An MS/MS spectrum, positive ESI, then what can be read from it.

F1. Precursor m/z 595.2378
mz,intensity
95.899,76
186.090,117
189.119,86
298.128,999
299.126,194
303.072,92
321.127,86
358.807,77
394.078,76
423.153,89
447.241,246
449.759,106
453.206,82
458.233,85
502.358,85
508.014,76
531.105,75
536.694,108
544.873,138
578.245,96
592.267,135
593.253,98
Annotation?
Ranked ion formulas (unconfirmed): C33H34F3N2O5+, score 0.99. The first would be C33H33F3N2O5 as [M+H]+. If C33H34F3N2O5+: fragment formulas: 189.119 C9H15F2N2+, 186.090 C12H12NO+. Observed at 198 s.

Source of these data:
Sample origin: Homo sapiens
Mass spectrometer: maXis
This injection: method: C18 reverse phase, ESI positive, maXis; clinical group: healthy; material: facial skin swab; extract: ethanol-water 1:1
Study: Shiseido skin samples
Keywords: skin, beauty products
